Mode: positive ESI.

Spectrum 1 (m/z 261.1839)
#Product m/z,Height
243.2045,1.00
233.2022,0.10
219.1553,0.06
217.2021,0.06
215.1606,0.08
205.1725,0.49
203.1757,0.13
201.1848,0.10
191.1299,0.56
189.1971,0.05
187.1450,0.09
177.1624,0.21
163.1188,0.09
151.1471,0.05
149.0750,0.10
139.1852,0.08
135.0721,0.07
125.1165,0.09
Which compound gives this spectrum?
Composition C17H25O2+; not identified further. This scan alone may not settle the call. Much of the strong signal is not assigned to this ion. Retention 16.3 min.

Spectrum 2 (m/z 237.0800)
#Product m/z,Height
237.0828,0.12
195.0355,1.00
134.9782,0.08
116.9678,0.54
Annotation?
Reads as calcium adduct ion (CaC8H21O3S+). Estimated probability 0.93. Retention 16.3 min.

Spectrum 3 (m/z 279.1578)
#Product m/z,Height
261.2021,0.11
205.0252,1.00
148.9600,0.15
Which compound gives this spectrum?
Composition C16H23O4+; not identified further. This scan alone may not settle the call. Much of the strong signal is not assigned to this ion. Retention 16.3 min.

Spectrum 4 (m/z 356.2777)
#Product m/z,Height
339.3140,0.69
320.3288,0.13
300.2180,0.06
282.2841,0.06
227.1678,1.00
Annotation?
Best ion formula, uncertain: C20H38NO4+. This scan alone may not settle the call. Much of the strong signal is not assigned to this ion. Retention 16.3 min.

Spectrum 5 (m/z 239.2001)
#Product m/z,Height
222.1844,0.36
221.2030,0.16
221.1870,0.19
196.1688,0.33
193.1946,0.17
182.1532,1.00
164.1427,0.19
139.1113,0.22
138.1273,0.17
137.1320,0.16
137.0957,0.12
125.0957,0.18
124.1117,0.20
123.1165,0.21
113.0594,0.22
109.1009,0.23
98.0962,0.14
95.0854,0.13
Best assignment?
Likely formula C15H26O2 ([M+H]+, ion C15H27O2+). Retention 16.3 min.

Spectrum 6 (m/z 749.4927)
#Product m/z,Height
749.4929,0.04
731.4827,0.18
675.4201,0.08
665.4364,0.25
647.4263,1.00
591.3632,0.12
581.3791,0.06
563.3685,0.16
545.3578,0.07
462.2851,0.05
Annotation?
Precursor loses H2O to 731.4827. Candidate ion formulas, none certain: C46H69O8+ (score 0.69, explains 93%); C41H69N2O10+ (score 0.25, explains 100%). If right, neutral C46H68O8, [M+H]+. Under C46H69O8+: peaks explained: 731.4827 C46H67O7+, 675.4201 C42H59O7+, 665.4364 C41H61O7+, 647.4263 C41H59O6+, 591.3632 C37H51O6+, 581.3791 C36H53O6+, 563.3685 C36H51O5+, 545.3578 C36H49O4+. Retention 16.4 min.

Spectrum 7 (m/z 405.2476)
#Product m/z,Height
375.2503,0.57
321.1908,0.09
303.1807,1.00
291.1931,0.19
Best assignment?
Candidate ion formulas, none certain: C21H33N4O4+ (score 0.09, explains 100%). Retention 16.5 min.

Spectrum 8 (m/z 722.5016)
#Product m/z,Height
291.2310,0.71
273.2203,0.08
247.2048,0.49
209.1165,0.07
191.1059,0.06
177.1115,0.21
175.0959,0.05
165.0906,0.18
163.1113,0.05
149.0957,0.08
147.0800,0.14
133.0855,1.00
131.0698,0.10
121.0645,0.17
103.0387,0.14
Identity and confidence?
[M+NH4]+ of C37H68O12; a weak lead is CCCCCCCCCc1ccc(OCCOCCOCCOCCOCCOCCOCCOCCOCCOCCOCCO)cc1 or something close to it. Likely class: Phenol ethers. Estimated probability 0.53. Retention 16.5 min.
Annotated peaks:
- m/z 103.0387 C4H7O3+
- m/z 121.0645 C8H9O+
- m/z 131.0698 C6H11O3+
- m/z 133.0855 C6H13O3+
- m/z 147.0800 C10H11O+
- m/z 149.0957 C10H13O+
- m/z 163.1113 C11H15O+
- m/z 165.0906 C10H13O2+
- m/z 175.0959 C8H15O4+
- m/z 177.1115 C8H17O4+
- m/z 191.1059 C12H15O2+
- m/z 209.1165 C12H17O3+
- m/z 247.2048 C17H27O+
- m/z 273.2203 C19H29O+
- m/z 291.2310 C19H31O2+
Structure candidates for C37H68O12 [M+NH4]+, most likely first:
- CCCCCCCCCc1ccc(OCCOCCOCCOCCOCCOCCOCCOCCOCCOCCOCCO)cc1: 0.39
- CCCCCCC(C)(C)c1ccc(OCCOCCOCCOCCOCCOCCOCCOCCOCCOCCOCCO)cc1: 0.05
- CCC(C)CCC(CC)c1ccc(OCCOCCOCCOCCOCCOCCOCCOCCOCCOCCOCCO)cc1: 0.05
- CCCCCC(C)(CC)c1ccc(OCCOCCOCCOCCOCCOCCOCCOCCOCCOCCOCCO)cc1: 0.04
- none of these: 0.47

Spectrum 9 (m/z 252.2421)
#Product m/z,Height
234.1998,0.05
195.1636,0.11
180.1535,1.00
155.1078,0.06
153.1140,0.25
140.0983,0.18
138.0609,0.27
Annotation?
Composition C15H30N3+; not identified further. This scan alone may not settle the call. Much of the strong signal is not assigned to this ion. Retention 16.6 min.

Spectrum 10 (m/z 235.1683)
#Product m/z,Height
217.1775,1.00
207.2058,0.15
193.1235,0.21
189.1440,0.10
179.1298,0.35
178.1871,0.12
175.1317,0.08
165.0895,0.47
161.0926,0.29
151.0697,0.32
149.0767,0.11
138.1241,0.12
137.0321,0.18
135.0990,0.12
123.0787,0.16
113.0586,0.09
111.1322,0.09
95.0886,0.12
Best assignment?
Best ion formula, uncertain: C15H23O2+. Much of the strong signal is not assigned to this ion. Retention 16.7 min.

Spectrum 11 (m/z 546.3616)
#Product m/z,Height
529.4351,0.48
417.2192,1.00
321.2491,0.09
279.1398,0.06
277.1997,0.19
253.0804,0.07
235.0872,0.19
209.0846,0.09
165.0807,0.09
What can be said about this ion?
Composition C28H52NO9+; not identified further. This scan alone may not settle the call. Much of the strong signal is not assigned to this ion. Retention 16.8 min.

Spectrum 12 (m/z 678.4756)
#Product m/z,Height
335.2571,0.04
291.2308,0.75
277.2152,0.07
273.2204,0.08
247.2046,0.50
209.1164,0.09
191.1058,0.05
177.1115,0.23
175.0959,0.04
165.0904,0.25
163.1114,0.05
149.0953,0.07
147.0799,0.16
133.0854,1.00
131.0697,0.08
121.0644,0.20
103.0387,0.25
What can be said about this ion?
[M+NH4]+ of C35H64O11; a weak lead is CCCCCCCCCc1ccc(OCCOCCOCCOCCOCCOCCOCCOCCOCCOCCO)cc1 or something close to it. Likely class: Phenol ethers. Estimated probability 0.53. Retention 16.8 min.
Annotated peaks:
- m/z 103.0387 C4H7O3+
- m/z 121.0644 C8H9O+
- m/z 131.0697 C6H11O3+
- m/z 133.0854 C6H13O3+
- m/z 147.0799 C10H11O+
- m/z 149.0953 C10H13O+
- m/z 163.1114 C11H15O+
- m/z 165.0904 C10H13O2+
- m/z 175.0959 C8H15O4+
- m/z 177.1115 C8H17O4+
- m/z 191.1058 C12H15O2+
- m/z 209.1164 C12H17O3+
- m/z 247.2046 C17H27O+
- m/z 273.2204 C19H29O+
- m/z 277.2152 C18H29O2+
- m/z 291.2308 C19H31O2+
- m/z 335.2571 C21H35O3+
Structure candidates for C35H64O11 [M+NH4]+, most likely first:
- CCCCCCCCCc1ccc(OCCOCCOCCOCCOCCOCCOCCOCCOCCOCCO)cc1: 0.34
- CC(C)CC(C)CC(C)c1ccc(OCCOCCOCCOCCOCCOCCOCCOCCOCCOCCO)cc1: 0.06
- CCC(C)CCC(CC)c1ccc(OCCOCCOCCOCCOCCOCCOCCOCCOCCOCCO)cc1: 0.06
- CCCCCCC(C)(C)c1ccc(OCCOCCOCCOCCOCCOCCOCCOCCOCCOCCO)cc1: 0.04
- CC(C)CCCCCCc1ccc(OCCOCCOCCOCCOCCOCCOCCOCCOCCOCCO)cc1: 0.03
- none of these: 0.47

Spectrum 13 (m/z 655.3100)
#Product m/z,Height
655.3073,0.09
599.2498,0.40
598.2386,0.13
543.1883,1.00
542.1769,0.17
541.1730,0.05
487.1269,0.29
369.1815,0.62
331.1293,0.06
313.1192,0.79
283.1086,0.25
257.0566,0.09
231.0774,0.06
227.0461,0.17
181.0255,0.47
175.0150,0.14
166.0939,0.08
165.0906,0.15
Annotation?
Precursor loses C4H8 to 599.2498. Candidate ion formulas, none certain: C40H44N2NaO5+ (score 0.26, explains 100%). Retention 16.9 min.

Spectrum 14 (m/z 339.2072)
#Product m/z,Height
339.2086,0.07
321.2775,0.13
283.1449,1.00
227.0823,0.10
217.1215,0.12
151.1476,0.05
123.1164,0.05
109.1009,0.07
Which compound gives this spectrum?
Precursor loses C4H8 to 283.1449. By mass alone: 123.1164 C9H15+, 109.1009 C8H13+. Retention 16.9 min.

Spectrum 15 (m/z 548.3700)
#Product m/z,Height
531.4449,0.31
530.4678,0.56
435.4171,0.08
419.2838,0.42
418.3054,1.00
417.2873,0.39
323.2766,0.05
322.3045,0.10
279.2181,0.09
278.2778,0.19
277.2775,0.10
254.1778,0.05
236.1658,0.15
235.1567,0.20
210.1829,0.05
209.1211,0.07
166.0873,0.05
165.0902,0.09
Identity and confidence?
Best ion formula, uncertain: C28H55NO7P+. This scan alone may not settle the call. Retention 16.9 min.

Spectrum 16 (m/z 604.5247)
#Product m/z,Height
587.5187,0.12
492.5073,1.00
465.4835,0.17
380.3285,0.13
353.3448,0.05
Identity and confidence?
Likely inorganic or metal-containing ion. This scan alone may not settle the call. Estimated probability 0.71. Retention 17.0 min.

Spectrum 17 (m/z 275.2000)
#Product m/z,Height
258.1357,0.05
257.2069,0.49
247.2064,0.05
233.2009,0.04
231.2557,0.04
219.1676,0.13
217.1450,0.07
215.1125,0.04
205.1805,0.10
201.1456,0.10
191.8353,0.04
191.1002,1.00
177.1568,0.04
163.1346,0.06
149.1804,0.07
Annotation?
Best ion formula, uncertain: C18H27O2+. This scan alone may not settle the call. Much of the strong signal is not assigned to this ion. Retention 17.1 min.

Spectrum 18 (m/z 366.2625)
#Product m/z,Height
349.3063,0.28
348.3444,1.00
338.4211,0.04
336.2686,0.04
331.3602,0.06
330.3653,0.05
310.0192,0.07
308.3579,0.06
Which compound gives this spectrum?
Best ion formula, uncertain: C21H36NO4+. This scan alone may not settle the call. Much of the strong signal is not assigned to this ion. Retention 17.1 min.

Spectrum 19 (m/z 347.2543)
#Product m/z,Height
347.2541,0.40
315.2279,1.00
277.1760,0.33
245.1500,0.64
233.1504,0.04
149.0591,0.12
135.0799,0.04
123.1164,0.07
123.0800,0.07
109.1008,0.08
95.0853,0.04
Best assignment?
Best ion formula, uncertain: C22H35O3+. This spectrum alone may not be enough to confirm it. Much of the strong signal is not assigned to this ion. Retention 17.2 min.

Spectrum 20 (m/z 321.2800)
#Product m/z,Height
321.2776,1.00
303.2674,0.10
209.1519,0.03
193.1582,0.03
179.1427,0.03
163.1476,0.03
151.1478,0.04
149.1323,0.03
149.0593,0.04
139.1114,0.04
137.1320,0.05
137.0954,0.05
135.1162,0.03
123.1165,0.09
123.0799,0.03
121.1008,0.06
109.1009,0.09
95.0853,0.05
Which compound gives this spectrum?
Likely formula C21H36O2 ([M+H]+, ion C21H37O2+). Estimated probability 0.73. Retention 17.2 min.
Annotated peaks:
- m/z 95.0853 C7H11+
- m/z 109.1009 C8H13+
- m/z 121.1008 C9H13+
- m/z 123.0799 C8H11O+
- m/z 123.1165 C9H15+
- m/z 135.1162 C10H15+
- m/z 137.0954 C9H13O+
- m/z 137.1320 C10H17+
- m/z 139.1114 C9H15O+
- m/z 149.1323 C11H17+
- m/z 151.1478 C11H19+
- m/z 163.1476 C12H19+
- m/z 179.1427 C12H19O+
- m/z 193.1582 C13H21O+
- m/z 209.1519 C13H21O2+
- m/z 303.2674 C21H35O+
- m/z 321.2776 precursor

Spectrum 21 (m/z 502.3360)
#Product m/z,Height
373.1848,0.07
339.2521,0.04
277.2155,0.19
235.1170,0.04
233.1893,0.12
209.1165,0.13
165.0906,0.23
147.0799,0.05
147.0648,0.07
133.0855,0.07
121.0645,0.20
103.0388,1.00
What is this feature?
[M+NH4]+ of C26H44O8; best candidate, uncertain: CC(C)(C)CC(C)(C)c1ccc(OCCOCCOCCOCCOCCOCC(=O)O)cc1. Likely class: Benzene and substituted derivatives. Estimated probability 0.68. Retention 17.2 min.
Annotated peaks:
- m/z 103.0388 C4H7O3+
- m/z 121.0645 C8H9O+
- m/z 133.0855 C6H13O3+
- m/z 147.0648 C6H11O4+
- m/z 147.0799 C10H11O+
- m/z 165.0906 C10H13O2+
- m/z 209.1165 C12H17O3+
- m/z 233.1893 C16H25O+
- m/z 235.1170 C10H19O6+
- m/z 277.2155 C18H29O2+
- m/z 339.2521 C20H35O4+
- m/z 373.1848 C18H29O8+
Structure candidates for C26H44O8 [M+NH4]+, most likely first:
- CC(C)(C)CC(C)(C)c1ccc(OCCOCCOCCOCCOCCOCC(=O)O)cc1: 0.68
- CCCCCC(C)(C)c1ccc(OCCOCCOCCOCCOCCOCC(=O)O)cc1: 0.05
- CCCCCCCCc1ccc(OCCOCCOCCOCCOCCOCC(=O)O)cc1: 0.04
- none of these: 0.23

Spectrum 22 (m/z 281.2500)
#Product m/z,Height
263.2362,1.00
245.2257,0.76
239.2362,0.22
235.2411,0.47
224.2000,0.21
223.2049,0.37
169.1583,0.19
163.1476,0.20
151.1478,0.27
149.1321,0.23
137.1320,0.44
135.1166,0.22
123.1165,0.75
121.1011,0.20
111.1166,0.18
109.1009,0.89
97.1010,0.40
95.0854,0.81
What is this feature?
Not annotated. Retention 17.2 min.

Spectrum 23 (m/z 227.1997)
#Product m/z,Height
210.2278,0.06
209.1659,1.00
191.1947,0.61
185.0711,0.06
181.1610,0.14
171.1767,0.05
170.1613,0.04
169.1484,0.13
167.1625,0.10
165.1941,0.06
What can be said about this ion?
Composition C14H27O2+; not identified further. This scan alone may not settle the call. Much of the strong signal is not assigned to this ion. Retention 17.2 min.

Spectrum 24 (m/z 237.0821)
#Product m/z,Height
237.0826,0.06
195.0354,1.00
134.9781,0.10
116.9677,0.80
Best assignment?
Reads as calcium adduct ion (CaC8H21O3S+). Estimated probability 0.93. Retention 17.3 min.

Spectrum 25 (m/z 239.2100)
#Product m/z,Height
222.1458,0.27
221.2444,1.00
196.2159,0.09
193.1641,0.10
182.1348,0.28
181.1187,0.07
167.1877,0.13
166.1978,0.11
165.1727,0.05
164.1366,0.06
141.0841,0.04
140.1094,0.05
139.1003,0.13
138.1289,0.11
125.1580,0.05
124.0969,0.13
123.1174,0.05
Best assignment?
Composition C14H27N2O+; not identified further. This scan alone may not settle the call. Much of the strong signal is not assigned to this ion. Retention 17.5 min.

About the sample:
Organism or sample type: Homo sapiens
MS platform: LTQ Orbitrap Velos
Sample metadata: material: primary human airway epithelial cells; time: 36 h; method: lipidomics LC-MS/MS positive mode, HSS T3 column, LTQ Orbitrap Velos; treatment: mock infection
Dataset: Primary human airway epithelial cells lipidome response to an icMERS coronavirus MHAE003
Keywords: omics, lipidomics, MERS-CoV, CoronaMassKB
